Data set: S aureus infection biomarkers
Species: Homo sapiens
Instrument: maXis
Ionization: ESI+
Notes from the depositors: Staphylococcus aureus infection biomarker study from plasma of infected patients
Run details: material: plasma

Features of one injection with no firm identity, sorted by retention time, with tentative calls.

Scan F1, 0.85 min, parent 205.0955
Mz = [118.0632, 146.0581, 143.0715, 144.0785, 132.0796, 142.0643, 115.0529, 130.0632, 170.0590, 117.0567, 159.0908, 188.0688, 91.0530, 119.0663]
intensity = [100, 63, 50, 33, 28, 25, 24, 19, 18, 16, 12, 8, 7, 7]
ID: Likely Tryptophan, NC(Cc1c[nH]c2ccccc12)C(=O)O (C11H12N2O2, [M+H]+). Likely class: Indoles and derivatives. (p = 0.72).
Structure candidates for C11H12N2O2 [M+H]+, most likely first: Tryptophan, NC(Cc1c[nH]c2ccccc12)C(=O)O (0.72) | something else (0.28)
Peaks: 91.0530: C7H7+ | 115.0529: C9H7+ | 118.0632: C8H8N+ (*c1c[nH]c2ccccc12) | 130.0632: C9H8N+ indolylmethyl (quinolinium) | 132.0796: C9H10N+ (*Cc1c[nH]c2ccccc12) | 142.0643: C10H8N+ | 144.0785: C10H10N+ | 146.0581: C9H8NO+ | 159.0908: C10H11N2+ tryptophan immonium | 170.0590: C11H8NO+ | 188.0688: C11H10NO2+

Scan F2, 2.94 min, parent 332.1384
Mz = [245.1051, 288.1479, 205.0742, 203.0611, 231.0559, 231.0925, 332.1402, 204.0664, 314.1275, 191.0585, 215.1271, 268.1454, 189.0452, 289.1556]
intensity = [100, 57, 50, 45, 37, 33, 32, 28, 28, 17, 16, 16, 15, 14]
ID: Ion C17H19FN3O3+, likely [M+H]+ of C17H18FN3O3; structure open. Likely class: Quinolines and derivatives. A better scan would help confirm this. (p = 0.92).
Peaks: 189.0452: C10H6FN2O+ | 191.0585: C10H8FN2O+ | 231.0559: C12H8FN2O2+ | 288.1479: C16H19FN3O+ | 314.1275: C17H17FN3O2+ | 332.1402: precursor

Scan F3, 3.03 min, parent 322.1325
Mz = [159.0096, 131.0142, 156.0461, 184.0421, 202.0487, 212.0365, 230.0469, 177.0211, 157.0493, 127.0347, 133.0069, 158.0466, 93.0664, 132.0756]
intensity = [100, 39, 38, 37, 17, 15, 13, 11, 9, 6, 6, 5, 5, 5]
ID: Tentative composition C13H24NO6S+. Likely class: Carboxylic acids and derivatives. (p = 0.70).
Peaks: 131.0142: C5H7O2S+ | 156.0461: C7H10NOS+ | 159.0096: C6H7O3S+ | 177.0211: C6H9O4S+

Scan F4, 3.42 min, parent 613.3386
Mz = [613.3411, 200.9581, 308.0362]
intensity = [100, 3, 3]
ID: Ion formula C26H54NaO14+; adduct and structure open. Another ion of the same compound would help confirm this.

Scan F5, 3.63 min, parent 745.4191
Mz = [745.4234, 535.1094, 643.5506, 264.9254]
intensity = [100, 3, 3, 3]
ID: Tentative composition C32H66NaO17+. Another ion of the same compound would help confirm this.

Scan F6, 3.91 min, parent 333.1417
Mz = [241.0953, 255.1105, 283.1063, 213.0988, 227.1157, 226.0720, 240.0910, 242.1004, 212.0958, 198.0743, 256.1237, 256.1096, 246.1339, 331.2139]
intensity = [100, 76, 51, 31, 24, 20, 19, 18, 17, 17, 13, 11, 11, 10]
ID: Ion C17H21N2O5+, likely [M+H]+ of C17H20N2O5; structure open. (p = 0.88).
Peaks: 198.0743: C9H12NO4+ | 227.1157: C14H15N2O+ | 241.0953: C14H13N2O2+ | 255.1105: C15H15N2O2+ | 283.1063: C16H15N2O3+

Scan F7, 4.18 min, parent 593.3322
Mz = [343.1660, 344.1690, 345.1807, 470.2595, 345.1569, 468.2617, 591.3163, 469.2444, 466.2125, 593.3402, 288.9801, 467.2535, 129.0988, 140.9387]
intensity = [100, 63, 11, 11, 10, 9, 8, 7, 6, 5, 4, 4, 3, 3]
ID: [M+H]+ of C33H44N4O6; best candidate, uncertain: Urobilinogen, CCC1=C(C)C(Cc2[nH]c(Cc3[nH]c(CC4NC(=O)C(C)=C4CC)c(C)c3CCC(=O)O)c(CCC(=O)O)c2C)NC1=O. Likely class: Tetrapyrroles and derivatives. (p = 0.57).
Structure candidates for C33H44N4O6 [M+H]+, most likely first: Urobilinogen, CCC1=C(C)C(Cc2[nH]c(Cc3[nH]c(CC4NC(=O)C(C)=C4CC)c(C)c3CCC(=O)O)c(CCC(=O)O)c2C)NC1=O (0.57) | CCC=C(C)C(Cc1[nH]c(C=C2N=C(CC3NC(=O)C(C)=C3CC)C(C)=C2CCC(=O)O)c(CCC(=O)O)c1C)NC=O (0.04) | something else (0.39)
Peaks: 468.2617: C30H34N3O2+ | 470.2595: C26H36N3O5+

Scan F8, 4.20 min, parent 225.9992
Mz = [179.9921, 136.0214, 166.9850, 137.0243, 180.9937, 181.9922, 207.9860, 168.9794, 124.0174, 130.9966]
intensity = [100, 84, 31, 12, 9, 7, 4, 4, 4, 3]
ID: Likely 2-(1,3-benzothiazol-2-ylsulfanyl)acetic acid, O=C(O)CSc1nc2ccccc2s1 (C9H7NO2S2, [M+H]+). Likely class: Benzothiazoles. (p = 0.74).
Structure candidates for C9H7NO2S2 [M+H]+, most likely first: 2-(1,3-benzothiazol-2-ylsulfanyl)acetic acid, O=C(O)CSc1nc2ccccc2s1 (0.74) | something else (0.26)
Peaks: 136.0214: C7H6NS+ (*c1nc2ccccc2s1) | 179.9921: C8H6NS2+ | 207.9860: C9H6NOS2+

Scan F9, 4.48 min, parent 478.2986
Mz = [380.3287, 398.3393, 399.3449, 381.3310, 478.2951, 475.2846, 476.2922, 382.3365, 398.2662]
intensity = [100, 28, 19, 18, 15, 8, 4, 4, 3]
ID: Tentative composition C27H44NO4S+. Likely class: Steroids and steroid derivatives. (p = 0.63).
Peaks: 380.3287: C27H42N+ | 398.3393: C27H44NO+

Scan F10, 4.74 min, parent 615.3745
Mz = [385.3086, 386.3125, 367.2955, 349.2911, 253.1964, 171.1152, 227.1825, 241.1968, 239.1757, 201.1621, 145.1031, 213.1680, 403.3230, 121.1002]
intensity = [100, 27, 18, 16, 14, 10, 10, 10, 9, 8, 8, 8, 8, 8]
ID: Ion C32H55O11+, likely [M+H]+ of C32H54O11; structure open. Likely class: Steroids and steroid derivatives. (p = 0.90).
Peaks: 121.1002: C9H13+ | 171.1152: C13H15+ | 201.1621: C15H21+ | 239.1757: C18H23+ | 253.1964: C19H25+ | 349.2911: C19H41O5+ | 385.3086: C26H41O2+ | 403.3230: C26H43O3+

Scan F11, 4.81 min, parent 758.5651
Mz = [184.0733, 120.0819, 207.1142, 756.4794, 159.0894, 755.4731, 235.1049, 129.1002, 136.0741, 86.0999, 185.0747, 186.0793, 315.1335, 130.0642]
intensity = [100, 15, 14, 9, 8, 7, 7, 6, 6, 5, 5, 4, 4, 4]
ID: Ion C42H81NO8P+, likely [M+H]+ of C42H80NO8P; structure open. Likely class: Glycerophospholipids. (p = 0.80).
Peaks: 120.0819: C8H10N+ | 136.0741: C8H10NO+

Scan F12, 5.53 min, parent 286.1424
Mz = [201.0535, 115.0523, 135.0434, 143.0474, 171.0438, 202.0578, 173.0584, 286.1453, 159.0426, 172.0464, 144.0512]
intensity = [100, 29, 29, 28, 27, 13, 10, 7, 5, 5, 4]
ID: Ion formula C17H20NO3+; adduct and structure open. Likely class: Benzodioxoles. A better scan would help confirm this. (p = 0.94).
Peaks: 115.0523: C9H7+ | 135.0434: C8H7O2+ | 143.0474: C10H7O+ | 159.0426: C10H7O2+ | 171.0438: C11H7O2+ | 173.0584: C11H9O2+ | 201.0535: C12H9O3+ | 286.1453: precursor

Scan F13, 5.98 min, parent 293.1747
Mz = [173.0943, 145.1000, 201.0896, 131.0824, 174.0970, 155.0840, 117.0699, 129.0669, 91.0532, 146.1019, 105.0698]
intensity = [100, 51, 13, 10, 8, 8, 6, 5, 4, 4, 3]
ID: Ion C17H25O4+, likely [M+H]+ of C17H24O4; structure open. (p = 0.89).
Structure candidates for C17H24O4 [M+H]+, most likely first: diethyl 2-benzylhexanedioate, CCOC(=O)CCCC(Cc1ccccc1)C(=O)OCC (0.07) | diethyl 2-ethyl-2-(2-phenylethyl)propanedioate, CCOC(=O)C(CC)(CCc1ccccc1)C(=O)OCC (0.04) | something else (0.89)
Peaks: 117.0699: C9H9+ | 145.1000: C11H13+ | 155.0840: C12H11+ | 173.0943: C12H13O+

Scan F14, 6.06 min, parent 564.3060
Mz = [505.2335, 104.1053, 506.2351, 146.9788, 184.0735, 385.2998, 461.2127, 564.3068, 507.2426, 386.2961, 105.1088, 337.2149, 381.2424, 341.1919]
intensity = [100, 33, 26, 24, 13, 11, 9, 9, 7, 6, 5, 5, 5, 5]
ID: Probably LPC 20:5, C28H48NO7P, as [M+Na]+. (p = 0.71).
Peaks: 104.1053: C5H14NO+ | 381.2424: C25H33O3+ | 505.2335: C25H39NaO7P+ | 507.2426: C25H41NaO7P+ | 564.3068: precursor

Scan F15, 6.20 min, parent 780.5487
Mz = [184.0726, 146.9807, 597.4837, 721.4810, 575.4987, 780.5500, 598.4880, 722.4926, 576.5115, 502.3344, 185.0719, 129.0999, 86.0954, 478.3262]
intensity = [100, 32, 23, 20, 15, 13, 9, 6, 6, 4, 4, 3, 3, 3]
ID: Tentative composition C42H80NNaO8P+. Likely class: Glycerophospholipids. (p = 0.62).
Peaks: 146.9807: C2H5NaO4P+ | 721.4810: C39H71NaO8P+ | 780.5500: precursor

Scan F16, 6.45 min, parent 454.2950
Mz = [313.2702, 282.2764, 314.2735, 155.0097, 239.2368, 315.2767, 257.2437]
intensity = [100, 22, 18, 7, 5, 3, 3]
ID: Probably LPE 16:0, C21H44NO7P, as [M+H]+. (p = 0.84).
Peaks: 155.0097: C3H8O5P+ | 239.2368: C16H31O+ | 282.2764: C18H36NO+ | 313.2702: C19H37O3+

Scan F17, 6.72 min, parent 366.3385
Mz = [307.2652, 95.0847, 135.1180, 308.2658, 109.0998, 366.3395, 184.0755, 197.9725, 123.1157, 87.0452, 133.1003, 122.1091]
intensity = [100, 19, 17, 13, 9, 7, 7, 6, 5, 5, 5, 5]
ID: Ion formula C23H44NO2+; adduct and structure open. A better scan would help confirm this.

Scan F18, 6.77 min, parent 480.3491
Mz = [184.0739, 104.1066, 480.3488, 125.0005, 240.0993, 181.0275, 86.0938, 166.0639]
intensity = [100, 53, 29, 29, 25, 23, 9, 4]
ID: Ion formula C24H51NO6P+; adduct and structure open.

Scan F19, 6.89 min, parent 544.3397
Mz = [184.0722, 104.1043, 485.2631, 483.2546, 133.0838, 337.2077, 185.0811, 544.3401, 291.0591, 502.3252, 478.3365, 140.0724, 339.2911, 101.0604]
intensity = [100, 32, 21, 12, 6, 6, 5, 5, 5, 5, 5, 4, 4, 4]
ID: Tentative composition C26H52NNaO7P+. (p = 0.61).
Peaks: 185.0811: C9H13O4+ | 485.2631: C23H43NaO7P+ | 544.3401: precursor

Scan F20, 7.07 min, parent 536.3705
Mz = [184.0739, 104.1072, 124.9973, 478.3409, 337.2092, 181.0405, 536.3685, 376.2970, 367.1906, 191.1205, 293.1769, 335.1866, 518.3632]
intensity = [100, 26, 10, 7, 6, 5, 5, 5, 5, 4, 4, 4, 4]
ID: A weak lead: LPC 19:1, C27H54NO7P, [M+H]+. (p = 0.52).
Peaks: 104.1072: C5H14NO+ | 124.9973: C2H6O4P+ | 337.2092: C16H34O5P+ | 376.2970: C20H43NO3P+ | 518.3632: C27H53NO6P+ | 536.3685: precursor

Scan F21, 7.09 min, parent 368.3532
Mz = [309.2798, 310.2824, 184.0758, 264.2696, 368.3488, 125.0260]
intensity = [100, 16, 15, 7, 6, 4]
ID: Ion C23H46NO2+, likely [M]+ of C23H46NO2; structure open. (p = 0.81).
Peaks: 264.2696: C18H34N+ | 309.2798: C20H37O2+ | 368.3488: precursor

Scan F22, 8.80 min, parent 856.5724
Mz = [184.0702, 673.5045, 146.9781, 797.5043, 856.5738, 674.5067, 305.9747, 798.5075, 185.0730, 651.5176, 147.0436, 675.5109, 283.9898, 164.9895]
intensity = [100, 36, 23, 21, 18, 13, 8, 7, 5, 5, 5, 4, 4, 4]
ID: Tentative composition C44H84NNaO11P+. (p = 0.59).
Peaks: 147.0436: C9H7O2+

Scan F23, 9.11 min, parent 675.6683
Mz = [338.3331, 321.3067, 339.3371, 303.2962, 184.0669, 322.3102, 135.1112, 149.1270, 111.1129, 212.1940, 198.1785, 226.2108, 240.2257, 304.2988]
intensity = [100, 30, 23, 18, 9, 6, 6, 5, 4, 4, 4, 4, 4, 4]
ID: Tentative composition C44H87N2O2+. Another ion of the same compound would help confirm this. Much of the strong signal is not assigned to this ion.

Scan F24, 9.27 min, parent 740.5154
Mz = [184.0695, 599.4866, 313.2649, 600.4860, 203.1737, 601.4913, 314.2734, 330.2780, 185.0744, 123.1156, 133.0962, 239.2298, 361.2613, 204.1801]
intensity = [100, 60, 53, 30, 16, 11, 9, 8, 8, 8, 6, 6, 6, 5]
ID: Tentative composition C41H75NO8P+. A better scan would help confirm this.

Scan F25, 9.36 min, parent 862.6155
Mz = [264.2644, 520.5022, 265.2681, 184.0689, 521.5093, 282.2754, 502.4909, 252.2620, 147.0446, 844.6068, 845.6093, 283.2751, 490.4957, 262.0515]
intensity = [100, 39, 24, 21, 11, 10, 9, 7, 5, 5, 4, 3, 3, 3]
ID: A weak lead: Hex2Cer 34:1;O2, C46H87NO13, [M+H]+. (p = 0.70).
Peaks: 147.0446: C9H7O2+ | 264.2644: C18H34N+ | 282.2754: C18H36NO+ | 502.4909: C34H64NO+ | 520.5022: C34H66NO2+ | 844.6068: C46H86NO12+

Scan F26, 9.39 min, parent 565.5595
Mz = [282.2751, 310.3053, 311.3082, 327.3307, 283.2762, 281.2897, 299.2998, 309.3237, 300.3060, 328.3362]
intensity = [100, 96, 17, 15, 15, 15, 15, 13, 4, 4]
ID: Likely N-[2-(hexadecanoylamino)ethyl]octadecanamide, CCCCCCCCCCCCCCCCCC(=O)NCCNC(=O)CCCCCCCCCCCCCCC or a close isomer (C36H72N2O2, [M+H]+). Likely class: Fatty Acyls. (p = 0.73).
Structure candidates for C36H72N2O2 [M+H]+, most likely first: N-[2-(hexadecanoylamino)ethyl]octadecanamide, CCCCCCCCCCCCCCCCCC(=O)NCCNC(=O)CCCCCCCCCCCCCCC (0.73) | something else (0.27)
Peaks: 282.2751: C18H36NO+ | 309.3237: C20H41N2+ | 310.3053: C20H40NO+

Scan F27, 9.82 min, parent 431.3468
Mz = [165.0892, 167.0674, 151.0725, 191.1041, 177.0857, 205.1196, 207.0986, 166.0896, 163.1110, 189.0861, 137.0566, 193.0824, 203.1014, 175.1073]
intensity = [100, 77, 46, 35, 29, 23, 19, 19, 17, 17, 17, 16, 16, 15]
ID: Tentative composition C28H47O3+. A better scan would help confirm this. (p = 0.61).
Structure candidates for C28H46O3 [M+H]+, most likely first: CC1=C(C)C2=C(CCC(C)(CCCC(C)CCCC(C)CCCC(C)C)O2)C(=O)C1=O (0.06) | CC(=CCC1=C(O)C(C)=C(C)C(=O)C1=O)CCCC(C)CCCC(C)CCCC(C)C (0.03) | Cc1c(O)cc2c(c1C)OC(C)(CCCC(C)CCCC(C)CCCC(C)C)CC2=O (0.03) | something else (0.88)
Peaks: 151.0725: C9H11O2+ | 163.1110: C11H15O+ | 165.0892: C10H13O2+ | 167.0674: C9H11O3+ | 191.1041: C12H15O2+ | 193.0824: C11H13O3+ | 205.1196: C13H17O2+ | 207.0986: C12H15O3+

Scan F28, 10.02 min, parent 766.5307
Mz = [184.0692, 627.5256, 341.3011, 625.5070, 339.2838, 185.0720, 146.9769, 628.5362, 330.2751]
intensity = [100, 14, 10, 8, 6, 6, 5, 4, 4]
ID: Tentative composition C43H77NO8P+. A better scan would help confirm this.

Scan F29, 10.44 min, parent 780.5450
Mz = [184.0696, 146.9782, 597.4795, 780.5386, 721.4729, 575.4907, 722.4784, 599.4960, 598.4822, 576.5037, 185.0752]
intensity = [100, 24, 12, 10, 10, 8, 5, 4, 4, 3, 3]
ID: Tentative composition C42H80NNaO8P+. Likely class: Glycerophospholipids. (p = 0.62).
Peaks: 721.4729: C39H71NaO8P+ | 780.5386: precursor
